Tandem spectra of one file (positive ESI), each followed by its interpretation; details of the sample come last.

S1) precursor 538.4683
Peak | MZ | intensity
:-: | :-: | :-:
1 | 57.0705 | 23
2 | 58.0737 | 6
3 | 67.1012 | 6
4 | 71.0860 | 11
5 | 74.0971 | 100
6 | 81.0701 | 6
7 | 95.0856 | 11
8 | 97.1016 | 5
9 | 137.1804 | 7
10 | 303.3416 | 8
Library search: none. Formula: undetermined. Low-mass fragments fit 97.1016 C7H13+, 95.0856 C7H11+, 81.0701 C6H9+, 71.0860 C5H11+, 57.0705 C4H9+. Observed at 361 s.

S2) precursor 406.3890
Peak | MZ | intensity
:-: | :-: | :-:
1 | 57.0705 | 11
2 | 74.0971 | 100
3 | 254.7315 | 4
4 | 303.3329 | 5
Tentative composition C23H52NO4+. This scan alone may not settle the call. (p = 0.73). Observed at 363 s.
Annotated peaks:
- 74.0971: C4H12N+
- 57.0705: C4H9+

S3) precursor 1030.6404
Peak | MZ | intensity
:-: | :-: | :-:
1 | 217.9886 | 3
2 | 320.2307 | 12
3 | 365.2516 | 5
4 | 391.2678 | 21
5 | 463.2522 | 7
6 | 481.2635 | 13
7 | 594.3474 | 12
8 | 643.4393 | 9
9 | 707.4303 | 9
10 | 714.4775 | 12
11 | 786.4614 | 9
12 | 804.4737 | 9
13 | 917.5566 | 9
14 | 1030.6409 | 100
Likely formula C51H89N7O13 ([M+Na]+, ion C51H89N7NaO13+). (p = 0.99). Observed at 367 s.
Candidates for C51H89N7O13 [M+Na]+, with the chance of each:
- Surfactin A, CC(C)CCCCCCCC1CC(=O)NC(CCC(=O)O)C(=O)NC(CC(C)C)C(=O)NC(CC(C)C)C(=O)NC(C(C)C)C(=O)NC(CC(=O)O)C(=O)NC(CC(C)C)C(=O)NC(CC(C)C)C(=O)O1 (17%)
- CCC(C)C1NC(=O)C(CC(C)C)NC(=O)C(CC(=O)O)NC(=O)C(C(C)C)NC(=O)C(CC(C)C)NC(=O)C(CC(C)C)NC(=O)C(CCC(=O)O)NC(=O)CC(CCCCCCCC(C)C)OC1=O (8%)
- CCC(C)CCCCCCC1CC(=O)NC(CCC(=O)O)C(=O)NC(CC(C)C)C(=O)NC(CC(C)C)C(=O)NC(C(C)C)C(=O)NC(CC(=O)O)C(=O)NC(CC(C)C)C(=O)NC(CC(C)C)C(=O)O1 (8%)
- CCC(C)CCCCCCC1CC(=O)NC(CCC(=O)O)C(=O)NC(CC(C)C)C(=O)NC(CC(C)C)C(=O)NC(C(C)C)C(=O)NC(CC(=O)O)C(=O)NC(CC(C)C)C(=O)NC(C(C)CC)C(=O)O1 (6%)
- Gageostatin C, CCC(C)CC(C)CCCC=CC(=O)NC(CCC(=O)O)C(=O)NC(CC(C)C)C(=O)NC(CC(C)C)C(=O)NC(C(=O)NC(CC(=O)O)C(=O)NC(CC(C)C)C(=O)NC(CC(C)C)C(=O)O)C(C)C (3%)
- not listed (58%)
Annotated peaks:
- 1030.6409: C51H89N7NaO13+ precursor
- 917.5566: C45H78N6NaO12+
- 707.4303: C32H64N2NaO13+
- 365.2516: C14H33N6O5+

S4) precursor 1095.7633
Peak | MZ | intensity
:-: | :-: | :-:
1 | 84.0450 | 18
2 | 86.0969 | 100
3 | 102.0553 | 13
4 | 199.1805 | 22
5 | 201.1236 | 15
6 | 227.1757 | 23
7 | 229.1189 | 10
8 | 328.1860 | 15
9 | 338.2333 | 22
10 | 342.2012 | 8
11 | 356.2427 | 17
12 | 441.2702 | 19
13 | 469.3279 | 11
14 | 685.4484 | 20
Tentative composition C56H103N8O13+. (p = 0.69). Observed at 371 s.
Annotated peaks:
- 338.2333: C19H32NO4+
- 328.1860: C13H24N6O4+•
- 229.1189: C10H17N2O4+
- 227.1757: C12H23N2O2+
- 201.1236: C9H17N2O3+
- 199.1805: C11H23N2O+
- 102.0553: C4H8NO2+
- 86.0969: C5H12N+
- 84.0450: C4H6NO+

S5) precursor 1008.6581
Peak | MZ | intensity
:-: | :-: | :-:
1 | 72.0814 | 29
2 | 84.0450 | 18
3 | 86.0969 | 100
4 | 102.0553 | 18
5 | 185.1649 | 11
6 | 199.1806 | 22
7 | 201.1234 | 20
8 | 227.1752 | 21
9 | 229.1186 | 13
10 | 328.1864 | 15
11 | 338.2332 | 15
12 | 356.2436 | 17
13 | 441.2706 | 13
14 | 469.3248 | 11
Likely formula C51H89N7O13 ([M+H]+, ion C51H90N7O13+). Class: Peptidomimetics. (p = 0.99). Observed at 372 s.
Candidates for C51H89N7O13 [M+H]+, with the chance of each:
- CC(C)CCCCCCCCC1CC(=O)NC(CCC(=O)O)C(=O)NC(CC(C)C)C(=O)NC(CC(C)C)C(=O)NC(C(C)C)C(=O)NC(CC(=O)O)C(=O)NC(CC(C)C)C(=O)NC(C(C)C)C(=O)O1 (27%)
- CCCCCCCCCCCC1CC(=O)NC(CCC(=O)O)C(=O)NC(CC(C)C)C(=O)NC(CC(C)C)C(=O)NC(C(C)C)C(=O)NC(CC(=O)O)C(=O)NC(CC(C)C)C(=O)NC(C(C)C)C(=O)O1 (in silico) (5%)
- CCC(C)CCCCCCCC1CC(=O)NC(CCC(=O)O)C(=O)NC(CC(C)C)C(=O)NC(CC(C)C)C(=O)NC(C(C)C)C(=O)NC(CC(=O)O)C(=O)NC(CC(C)C)C(=O)NC(C(C)C)C(=O)O1 (4%)
- not listed (64%)
Annotated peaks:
- 469.3248: C20H45N4O8+
- 356.2436: C19H34NO5+
- 338.2332: C19H32NO4+
- 328.1864: C15H26N3O5+
- 229.1186: C10H17N2O4+
- 227.1752: C12H23N2O2+
- 201.1234: C9H17N2O3+
- 199.1806: C11H23N2O+
- 185.1649: C10H21N2O+
- 102.0553: C4H8NO2+
- 86.0969: C5H12N+
- 84.0450: C4H6NO+
- 72.0814: C4H10N+

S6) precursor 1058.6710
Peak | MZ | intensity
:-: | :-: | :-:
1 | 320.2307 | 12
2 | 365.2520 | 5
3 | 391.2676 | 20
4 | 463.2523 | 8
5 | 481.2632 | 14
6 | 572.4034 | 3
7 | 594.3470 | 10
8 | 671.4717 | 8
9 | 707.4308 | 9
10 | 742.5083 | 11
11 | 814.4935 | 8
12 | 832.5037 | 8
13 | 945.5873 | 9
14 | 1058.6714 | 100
Likely formula C53H93N7O13 ([M+Na]+, ion C53H93N7NaO13+). Class: Peptidomimetics. (p = 0.99). Observed at 374 s.
Candidates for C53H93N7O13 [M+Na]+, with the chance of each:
- Surfactin C, CC(C)CCCCCCCCCC1CC(O)=NC(CCC(=O)O)C(O)=NC(CC(C)C)C(O)=NC(CC(C)C)C(O)=NC(C(C)C)C(O)=NC(CC(=O)O)C(O)=NC(CC(C)C)C(O)=NC(CC(C)C)C(=O)O1 (30%)
- CC(C)CCCCCCCCCCC1OC(=O)C(CC(C)C)NC(=O)C(CC(C)C)NC(=O)C(CC(=O)O)NC(=O)C(C(C)C)NC(=O)C(CC(C)C)NC(=O)C(CC(C)C)NC(=O)C(CCC(=O)O)NC1=O (10%)
- CCCCCCCCCCCCC1CC(=O)NC(CCC(=O)O)C(=O)NC(CC(C)C)C(=O)NC(CC(C)C)C(=O)NC(C(C)C)C(=O)NC(CC(=O)O)C(=O)NC(CC(C)C)C(=O)NC(CC(C)C)C(=O)O1 (10%)
- CCC(C)CCCCCCCCC1CC(O)=NC(CCC(=O)O)C(O)=NC(CC(C)C)C(O)=NC(CC(C)C)C(O)=NC(C(C)C)C(O)=NC(CC(=O)O)C(O)=NC(CC(C)C)C(O)=NC(CC(C)C)C(=O)O1 (6%)
- CCC(C)CCCCCCCCC1CC(=O)NC(CCC(=O)O)C(=O)NC(CC(C)C)C(=O)NC(CC(C)C)C(=O)NC(C(C)C)C(=O)NC(CC(=O)O)C(=O)NC(CC(C)C)C(=O)NC(C(C)CC)C(=O)O1 (6%)
- not listed (38%)
Annotated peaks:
- 1058.6714: C53H93N7NaO13+ precursor
- 945.5873: C47H82N6NaO12+

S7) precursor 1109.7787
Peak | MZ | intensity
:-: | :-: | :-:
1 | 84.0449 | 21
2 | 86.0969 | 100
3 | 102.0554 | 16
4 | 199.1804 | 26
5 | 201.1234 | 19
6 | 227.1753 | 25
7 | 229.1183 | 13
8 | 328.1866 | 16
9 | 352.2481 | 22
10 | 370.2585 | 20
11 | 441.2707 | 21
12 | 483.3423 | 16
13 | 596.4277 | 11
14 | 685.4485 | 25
Likely formula C57H101N7O13 ([M+NH4]+, ion C57H105N8O13+). Class: Peptidomimetics. (p = 0.89). Observed at 375 s.
Annotated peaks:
- 370.2585: C20H36NO5+
- 352.2481: C20H34NO4+
- 328.1866: C15H26N3O5+
- 229.1183: C10H17N2O4+
- 227.1753: C12H23N2O2+
- 201.1234: C9H17N2O3+
- 199.1804: C11H23N2O+
- 102.0554: C4H8NO2+
- 86.0969: C5H12N+
- 84.0449: C4H6NO+

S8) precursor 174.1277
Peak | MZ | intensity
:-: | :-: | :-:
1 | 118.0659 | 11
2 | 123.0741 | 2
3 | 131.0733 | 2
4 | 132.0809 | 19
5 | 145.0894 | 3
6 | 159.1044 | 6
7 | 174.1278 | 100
Likely 2,2,4-Trimethyl-1,2-dihydroquinoline, CC1=CC(C)(C)Nc2ccccc21 (C12H15N, [M+H]+). Class: Quinolines and derivatives. (p = 0.84). Observed at 376 s.
Candidates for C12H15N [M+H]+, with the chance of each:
- 2,2,4-Trimethyl-1,2-dihydroquinoline, CC1=CC(C)(C)Nc2ccccc21 (84%)
- not listed (16%)
Annotated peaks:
- 174.1278: C12H16N+ precursor
- 159.1044: C11H13N+•
- 145.0894: C10H11N+•
- 132.0809: C9H10N+ loss of C3H6
- 131.0733: C9H9N+•
- 118.0659: C8H8N+ loss of C4H8

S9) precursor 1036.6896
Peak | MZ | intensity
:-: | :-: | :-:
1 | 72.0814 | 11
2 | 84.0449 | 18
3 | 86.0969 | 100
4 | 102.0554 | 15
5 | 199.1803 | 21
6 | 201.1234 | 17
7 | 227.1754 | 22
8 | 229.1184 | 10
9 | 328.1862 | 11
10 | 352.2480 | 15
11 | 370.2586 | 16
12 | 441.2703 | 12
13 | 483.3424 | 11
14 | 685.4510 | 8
Likely formula C53H93N7O13 ([M+H]+, ion C53H94N7O13+). Class: Peptidomimetics. (p = 1.00). Observed at 378 s.
Candidates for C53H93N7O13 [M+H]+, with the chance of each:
- Surfactin C, CC(C)CCCCCCCCCC1CC(O)=NC(CCC(=O)O)C(O)=NC(CC(C)C)C(O)=NC(CC(C)C)C(O)=NC(C(C)C)C(O)=NC(CC(=O)O)C(O)=NC(CC(C)C)C(O)=NC(CC(C)C)C(=O)O1 (30%)
- CCCCCCCCCCCCC1CC(=O)NC(CCC(=O)O)C(=O)NC(CC(C)C)C(=O)NC(CC(C)C)C(=O)NC(C(C)C)C(=O)NC(CC(=O)O)C(=O)NC(CC(C)C)C(=O)NC(CC(C)C)C(=O)O1 (15%)
- CC(C)CCCCCCCCCCC1OC(=O)C(CC(C)C)NC(=O)C(CC(C)C)NC(=O)C(CC(=O)O)NC(=O)C(C(C)C)NC(=O)C(CC(C)C)NC(=O)C(CC(C)C)NC(=O)C(CCC(=O)O)NC1=O (7%)
- CCC(C)CCCCCCCCC1CC(O)=NC(CCC(=O)O)C(O)=NC(CC(C)C)C(O)=NC(CC(C)C)C(O)=NC(C(C)C)C(O)=NC(CC(=O)O)C(O)=NC(CC(C)C)C(O)=NC(CC(C)C)C(=O)O1 (6%)
- CCC(C)CCCCCCCCC1CC(=O)NC(CCC(=O)O)C(=O)NC(CC(C)C)C(=O)NC(CC(C)C)C(=O)NC(C(C)C)C(=O)NC(CC(=O)O)C(=O)NC(CC(C)C)C(=O)NC(C(C)CC)C(=O)O1 (5%)
- not listed (37%)
Annotated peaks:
- 370.2586: C20H36NO5+
- 352.2480: C20H34NO4+
- 229.1184: C10H17N2O4+
- 227.1754: C12H23N2O2+
- 201.1234: C9H17N2O3+
- 199.1803: C11H23N2O+
- 102.0554: C4H8NO2+
- 86.0969: C5H12N+
- 84.0449: C4H6NO+
- 72.0814: C4H10N+

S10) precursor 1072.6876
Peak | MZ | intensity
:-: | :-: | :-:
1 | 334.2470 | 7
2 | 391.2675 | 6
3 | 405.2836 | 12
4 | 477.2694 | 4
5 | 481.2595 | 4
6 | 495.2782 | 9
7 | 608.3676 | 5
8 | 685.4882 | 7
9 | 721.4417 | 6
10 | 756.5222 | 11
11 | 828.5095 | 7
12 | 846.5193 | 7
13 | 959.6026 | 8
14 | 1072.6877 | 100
[M+Na]+ of C54H95N7O13; a weak lead is CC(C)CCCCCCCCCCC1CC(O)=NC(CCC(=O)O)C(O)=NC(CC(C)C)C(O)=NC(CC(C)C)C(O)=NC(CC(C)C)C(O)=NC(CC(=O)O)C(O)=NC(CC(C)C)C(O)=NC(C(C)C)C(=O)O1 or something close to it. Class: Peptidomimetics. (p = 0.51). Observed at 378 s.
Annotated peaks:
- 1072.6877: C54H95N7NaO13+ precursor
- 959.6026: C48H84N6NaO12+
- 334.2470: C17H33N3NaO2+

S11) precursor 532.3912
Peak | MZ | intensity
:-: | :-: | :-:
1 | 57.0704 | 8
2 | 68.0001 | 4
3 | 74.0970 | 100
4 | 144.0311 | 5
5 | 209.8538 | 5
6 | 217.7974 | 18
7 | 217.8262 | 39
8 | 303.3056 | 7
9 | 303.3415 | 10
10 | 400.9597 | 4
The ion is C32H55NO3P+. Class: Benzene and substituted derivatives. This scan alone may not settle the call. (p = 0.90). Observed at 392 s.
Annotated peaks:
- 303.3056: C22H39+
- 57.0704: C4H9+

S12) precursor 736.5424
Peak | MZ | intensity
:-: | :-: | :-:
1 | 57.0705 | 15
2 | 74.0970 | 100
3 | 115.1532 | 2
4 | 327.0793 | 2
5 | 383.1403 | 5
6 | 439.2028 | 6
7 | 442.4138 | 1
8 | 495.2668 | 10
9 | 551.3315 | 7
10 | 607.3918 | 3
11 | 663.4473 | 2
Tentative composition C51H71NNaO+. This scan alone may not settle the call. (p = 0.85). Observed at 393 s.
Annotated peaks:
- 495.2668: C35H36NaO+
- 439.2028: C31H28NaO+
- 383.1403: C27H20NaO+
- 74.0970: C4H12N+
- 57.0705: C4H9+

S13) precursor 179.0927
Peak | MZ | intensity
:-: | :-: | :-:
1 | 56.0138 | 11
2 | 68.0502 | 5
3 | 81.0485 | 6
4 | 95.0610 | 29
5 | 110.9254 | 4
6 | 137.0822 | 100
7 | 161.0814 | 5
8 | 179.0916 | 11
Likely formula C8H10N4O ([M+H]+, ion C8H11N4O+). (p = 0.90). Observed at 481 s.
Annotated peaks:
- 179.0916: C8H11N4O+ precursor
- 137.0822: C6H9N4+ loss of C2H2O
- 95.0610: C5H7N2+ loss of C3H4N2O
- 68.0502: C4H6N+
- 56.0138: C2H2NO+

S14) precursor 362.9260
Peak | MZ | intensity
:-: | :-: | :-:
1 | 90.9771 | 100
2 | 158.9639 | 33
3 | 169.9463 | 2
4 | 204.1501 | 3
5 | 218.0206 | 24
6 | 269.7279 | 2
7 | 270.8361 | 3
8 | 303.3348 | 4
Reads as inorganic or metal-containing ion. (p = 0.65). Observed at 487 s.

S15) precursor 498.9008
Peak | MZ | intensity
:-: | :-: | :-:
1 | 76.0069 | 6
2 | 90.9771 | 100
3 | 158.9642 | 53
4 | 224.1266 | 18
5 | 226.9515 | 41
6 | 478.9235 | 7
Reads as salt cluster ion (C7H3O10F6Na6+). (p = 0.96). Observed at 487 s.

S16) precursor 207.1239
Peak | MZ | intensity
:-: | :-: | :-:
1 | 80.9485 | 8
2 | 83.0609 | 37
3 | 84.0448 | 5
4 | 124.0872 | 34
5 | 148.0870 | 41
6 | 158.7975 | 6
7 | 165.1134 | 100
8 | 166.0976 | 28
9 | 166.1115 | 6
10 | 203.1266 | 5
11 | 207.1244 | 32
Likely formula C10H14N4O ([M+H]+, ion C10H15N4O+). (p = 0.81). Observed at 487 s.
Annotated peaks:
- 207.1244: C10H15N4O+ precursor
- 166.0976: C8H12N3O+ loss of C2H3N
- 165.1134: C8H13N4+ loss of C2H2O
- 148.0870: C8H10N3+ loss of C2H5NO
- 124.0872: C6H10N3+ loss of C4H5NO
- 84.0448: C4H6NO+
- 83.0609: C4H7N2+

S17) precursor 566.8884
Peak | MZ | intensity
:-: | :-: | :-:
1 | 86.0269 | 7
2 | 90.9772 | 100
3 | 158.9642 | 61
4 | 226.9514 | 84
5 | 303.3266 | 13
Reads as inorganic or metal-containing ion. (p = 0.80). Observed at 488 s.

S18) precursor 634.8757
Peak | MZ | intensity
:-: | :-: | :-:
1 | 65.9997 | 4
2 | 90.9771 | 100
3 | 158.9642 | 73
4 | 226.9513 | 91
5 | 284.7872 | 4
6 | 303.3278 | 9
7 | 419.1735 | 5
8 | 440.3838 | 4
Reads as inorganic or metal-containing ion. (p = 0.80). Observed at 488 s.

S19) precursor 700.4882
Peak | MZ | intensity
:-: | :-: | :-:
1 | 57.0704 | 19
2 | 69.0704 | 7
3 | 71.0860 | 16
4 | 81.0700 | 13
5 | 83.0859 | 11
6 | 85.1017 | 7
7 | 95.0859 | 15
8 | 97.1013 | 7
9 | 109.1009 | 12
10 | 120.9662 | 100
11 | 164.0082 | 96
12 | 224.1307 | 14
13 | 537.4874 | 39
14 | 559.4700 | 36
The ion is C36H72NNaO8P+. Class: Glycerophospholipids. (p = 0.99). Observed at 488 s.
Annotated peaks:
- 559.4700: C34H64NaO4+
- 164.0082: C2H8NNaO4P+
- 109.1009: C8H13+
- 97.1013: C7H13+
- 95.0859: C7H11+
- 85.1017: C6H13+
- 83.0859: C6H11+
- 81.0700: C6H9+
- 71.0860: C5H11+
- 69.0704: C5H9+
- 57.0704: C4H9+

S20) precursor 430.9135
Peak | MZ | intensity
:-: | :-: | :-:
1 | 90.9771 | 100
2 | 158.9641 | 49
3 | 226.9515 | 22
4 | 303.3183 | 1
Reads as salt cluster ion (C6H6O12Na7+). (p = 0.84). Observed at 489 s.

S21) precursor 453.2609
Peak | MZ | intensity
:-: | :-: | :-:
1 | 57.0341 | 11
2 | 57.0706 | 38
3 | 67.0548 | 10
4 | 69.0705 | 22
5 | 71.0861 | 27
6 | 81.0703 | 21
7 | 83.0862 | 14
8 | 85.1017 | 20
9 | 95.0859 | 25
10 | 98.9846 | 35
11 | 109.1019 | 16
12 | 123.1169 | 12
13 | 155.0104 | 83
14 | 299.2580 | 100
Tentative composition C21H42O8P+. Class: Glycerophospholipids. (p = 0.70). Observed at 491 s.
Annotated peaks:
- 299.2580: C18H35O3+
- 155.0104: C3H8O5P+
- 123.1169: C9H15+
- 109.1019: C8H13+
- 98.9846: H4O4P+
- 95.0859: C7H11+
- 85.1017: C6H13+
- 83.0862: C6H11+
- 81.0703: C6H9+
- 71.0861: C5H11+
- 69.0705: C5H9+
- 67.0548: C5H7+
- 57.0706: C4H9+
- 57.0341: C3H5O+

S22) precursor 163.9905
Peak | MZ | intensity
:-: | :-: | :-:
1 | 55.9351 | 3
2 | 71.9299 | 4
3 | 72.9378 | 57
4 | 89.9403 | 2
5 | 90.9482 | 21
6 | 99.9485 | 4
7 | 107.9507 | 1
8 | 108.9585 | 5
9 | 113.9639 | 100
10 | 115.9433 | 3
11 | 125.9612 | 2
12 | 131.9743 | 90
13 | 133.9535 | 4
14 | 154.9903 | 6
Reads as inorganic or metal-containing ion. (p = 0.80). Observed at 492 s.

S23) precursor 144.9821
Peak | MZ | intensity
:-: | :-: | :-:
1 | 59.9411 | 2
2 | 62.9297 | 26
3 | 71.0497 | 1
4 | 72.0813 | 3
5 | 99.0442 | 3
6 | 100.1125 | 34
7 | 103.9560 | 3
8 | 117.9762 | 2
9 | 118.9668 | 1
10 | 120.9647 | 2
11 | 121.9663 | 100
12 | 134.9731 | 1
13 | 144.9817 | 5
Reads as inorganic or metal-containing ion. (p = 0.80). Observed at 492 s.

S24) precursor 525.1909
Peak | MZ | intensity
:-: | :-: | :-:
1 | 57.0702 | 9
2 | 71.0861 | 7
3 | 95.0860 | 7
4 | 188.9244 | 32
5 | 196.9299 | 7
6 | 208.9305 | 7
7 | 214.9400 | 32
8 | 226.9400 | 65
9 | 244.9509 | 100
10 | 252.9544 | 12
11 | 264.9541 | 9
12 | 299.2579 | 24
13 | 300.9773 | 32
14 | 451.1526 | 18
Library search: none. Formula: undetermined. Low-mass fragments fit 95.0860 C7H11+, 71.0861 C5H11+, 57.0702 C4H9+. Observed at 493 s.

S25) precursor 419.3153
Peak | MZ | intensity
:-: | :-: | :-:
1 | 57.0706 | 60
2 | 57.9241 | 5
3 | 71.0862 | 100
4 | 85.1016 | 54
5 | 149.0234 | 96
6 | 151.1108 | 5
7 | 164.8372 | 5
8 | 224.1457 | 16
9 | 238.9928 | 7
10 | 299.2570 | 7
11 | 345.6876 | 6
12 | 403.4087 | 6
Likely formula C26H42O4 ([M+H]+, ion C26H43O4+). Class: Benzene and substituted derivatives. (p = 0.96). Observed at 493 s.
Candidates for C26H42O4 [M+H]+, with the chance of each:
- Diisononyl phthalate, CC(C)CCCCCCOC(=O)c1ccccc1C(=O)OCCCCCCC(C)C (30%)
- Bis(3,5,5-trimethylhexyl) phthalate, CC(CCOC(=O)c1ccccc1C(=O)OCCC(C)CC(C)(C)C)CC(C)(C)C (5%)
- bis(2,4-dimethylheptyl) benzene-1,2-dicarboxylate, CCCC(C)CC(C)COC(=O)c1ccccc1C(=O)OCC(C)CC(C)CCC (3%)
- not listed (62%)
Annotated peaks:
- 149.0234: C8H5O3+
- 85.1016: C6H13+
- 71.0862: C5H11+
- 57.0706: C4H9+

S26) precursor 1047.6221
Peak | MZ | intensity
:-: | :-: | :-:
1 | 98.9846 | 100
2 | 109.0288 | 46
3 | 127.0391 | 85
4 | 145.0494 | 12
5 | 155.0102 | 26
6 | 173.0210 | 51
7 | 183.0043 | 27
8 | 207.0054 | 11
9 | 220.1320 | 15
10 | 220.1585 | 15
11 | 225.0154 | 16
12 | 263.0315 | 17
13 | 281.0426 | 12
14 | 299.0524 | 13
Tentative composition C50H96O20P+. (p = 0.70). Observed at 493 s.
Candidates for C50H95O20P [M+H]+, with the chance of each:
- CCCCCCCCCCCCCCCC(=O)OCC(COC1OC(COC2OC(COP(=O)(O)OCC(O)CO)C(O)C(O)C2O)C(O)C(O)C1O)OC(=O)CCCCCCCCCCCCCCC (12%)
- not listed (88%)
Annotated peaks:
- 299.0524: C9H16O9P+
- 281.0426: C9H14O8P+
- 263.0315: C9H12O7P+
- 225.0154: C6H10O7P+
- 207.0054: C6H8O6P+
- 173.0210: C3H10O6P+
- 155.0102: C3H8O5P+
- 145.0494: C6H9O4+
- 127.0391: C6H7O3+
- 109.0288: C6H5O2+
- 98.9846: H4O4P+

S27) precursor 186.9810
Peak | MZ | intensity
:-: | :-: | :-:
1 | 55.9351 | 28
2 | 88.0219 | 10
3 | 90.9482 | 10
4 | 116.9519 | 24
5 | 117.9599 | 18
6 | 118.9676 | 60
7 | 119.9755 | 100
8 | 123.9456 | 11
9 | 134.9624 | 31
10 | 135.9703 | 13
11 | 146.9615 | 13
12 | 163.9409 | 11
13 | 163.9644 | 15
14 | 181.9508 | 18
Reads as inorganic or metal-containing ion. (p = 0.80). Observed at 494 s.

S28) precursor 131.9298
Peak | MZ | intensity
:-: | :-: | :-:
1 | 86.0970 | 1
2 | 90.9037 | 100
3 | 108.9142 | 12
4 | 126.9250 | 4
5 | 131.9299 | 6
Reads as inorganic or metal-containing ion. (p = 0.80). Observed at 495 s.

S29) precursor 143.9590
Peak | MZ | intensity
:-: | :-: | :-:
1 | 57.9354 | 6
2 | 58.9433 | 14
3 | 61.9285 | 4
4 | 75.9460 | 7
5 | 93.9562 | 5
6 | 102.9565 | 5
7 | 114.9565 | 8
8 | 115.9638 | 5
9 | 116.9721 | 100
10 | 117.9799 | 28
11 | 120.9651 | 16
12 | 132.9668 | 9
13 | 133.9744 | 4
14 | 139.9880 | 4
Reads as inorganic or metal-containing ion. (p = 0.80). Observed at 495 s.

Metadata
The study covers: Botrytis cinerea, Bacillus subtilis
MS platform: Q Exactive HF
Sample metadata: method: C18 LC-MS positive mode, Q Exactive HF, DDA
Data set: Botrytis-Bacillus - Interaction
Repository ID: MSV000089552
